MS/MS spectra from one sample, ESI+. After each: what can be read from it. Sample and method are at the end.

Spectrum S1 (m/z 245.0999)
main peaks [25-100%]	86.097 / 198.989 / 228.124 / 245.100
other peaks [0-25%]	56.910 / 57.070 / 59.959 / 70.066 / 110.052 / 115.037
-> Low-mass fragments fit 86.097 C5H12N+, 70.066 C4H8N+, 57.070 C4H9+. Often a marker: 86.097 (leucine or isoleucine immonium), 70.066 (proline immonium); isomers are possible. It comes off at 0.1 min.

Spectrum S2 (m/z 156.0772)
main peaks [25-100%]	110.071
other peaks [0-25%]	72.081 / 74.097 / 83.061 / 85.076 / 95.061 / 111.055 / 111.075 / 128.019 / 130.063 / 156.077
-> Peaks explained: 110.071 C5H8N3+, 85.076 C4H9N2+, 72.081 C4H10N+. [M+H]+ of C6H9N3O2, probably histidine, NC(Cc1c[nH]cn1)C(=O)O. Likely class: Carboxylic acids and derivatives. Confidence 0.89. It comes off at 0.3 min.
Structure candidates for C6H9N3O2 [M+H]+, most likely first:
histidine, NC(Cc1c[nH]cn1)C(=O)O 0.89
something else 0.11

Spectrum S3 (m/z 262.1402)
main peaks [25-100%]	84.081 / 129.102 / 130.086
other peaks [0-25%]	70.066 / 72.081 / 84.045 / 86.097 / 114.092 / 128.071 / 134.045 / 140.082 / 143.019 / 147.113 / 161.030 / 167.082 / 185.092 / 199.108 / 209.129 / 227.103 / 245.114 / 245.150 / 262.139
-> Best ion formula, uncertain: C10H20N3O5+. This spectrum alone may not be enough to confirm it. Confidence 0.73. It comes off at 0.3 min.

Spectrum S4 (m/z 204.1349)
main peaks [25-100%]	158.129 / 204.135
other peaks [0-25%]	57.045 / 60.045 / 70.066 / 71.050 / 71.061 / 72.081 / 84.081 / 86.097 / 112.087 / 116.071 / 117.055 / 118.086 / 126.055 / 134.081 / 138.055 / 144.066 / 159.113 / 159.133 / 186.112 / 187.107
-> Likely formula C8H17N3O3 ([M+H]+, ion C8H18N3O3+). Confidence 0.78. It comes off at 0.4 min.

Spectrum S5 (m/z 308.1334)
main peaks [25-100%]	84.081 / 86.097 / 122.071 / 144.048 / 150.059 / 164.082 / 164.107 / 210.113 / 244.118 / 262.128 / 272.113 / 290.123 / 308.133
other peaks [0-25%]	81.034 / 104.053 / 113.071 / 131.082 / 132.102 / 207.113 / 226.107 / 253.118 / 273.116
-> Likely formula C12H21NO8 ([M+H]+, ion C12H22NO8+). Likely class: Carboxylic acids and derivatives. Confidence 0.96. It comes off at 0.4 min.
Structure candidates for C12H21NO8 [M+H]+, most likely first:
CC(C)CC(NC(=O)C1OC(O)C(O)C(O)C1O)C(=O)O (in silico) 0.14
CCC(C)C(NC(=O)C1OC(O)C(O)C(O)C1O)C(=O)O (in silico) 0.03
something else 0.83

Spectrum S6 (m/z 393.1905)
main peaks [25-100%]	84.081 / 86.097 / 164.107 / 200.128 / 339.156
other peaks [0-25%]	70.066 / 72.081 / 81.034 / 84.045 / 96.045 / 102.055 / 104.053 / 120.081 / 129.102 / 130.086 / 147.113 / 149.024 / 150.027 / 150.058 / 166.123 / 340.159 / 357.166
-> Low-mass fragments fit 86.097 C5H12N+, 84.081 C5H10N+, 72.081 C4H10N+. Often a marker: 86.097 (leucine or isoleucine immonium), 84.081 (lysine or pipecolate immonium); isomers are possible. It comes off at 0.5 min.

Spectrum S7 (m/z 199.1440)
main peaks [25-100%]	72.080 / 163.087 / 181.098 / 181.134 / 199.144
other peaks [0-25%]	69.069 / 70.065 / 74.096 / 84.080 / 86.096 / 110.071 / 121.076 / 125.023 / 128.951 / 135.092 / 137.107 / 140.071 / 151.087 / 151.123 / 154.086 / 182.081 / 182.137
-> Likely formula C10H18N2O2 ([M+H]+, ion C10H19N2O2+). This scan alone may not settle the call. Confidence 0.80. It comes off at 0.5 min.

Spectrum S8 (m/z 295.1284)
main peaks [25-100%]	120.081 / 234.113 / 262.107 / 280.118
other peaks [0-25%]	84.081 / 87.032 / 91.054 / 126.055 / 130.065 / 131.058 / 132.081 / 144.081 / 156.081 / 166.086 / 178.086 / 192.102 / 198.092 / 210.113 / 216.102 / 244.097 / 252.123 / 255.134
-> Assigned ions: 234.113 C13H16NO3+, 192.102 C11H14NO2+. Composition C14H19N2O5+; not identified further. Likely class: Carboxylic acids and derivatives. Confidence 0.98. It comes off at 0.6 min.

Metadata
Organism or sample type: Mus musculus
Mass spectrometer: QExactive
Time: 1 week
Strain: DBA/2J
Material: feces
Dataset: Mouse Paroxetine administration
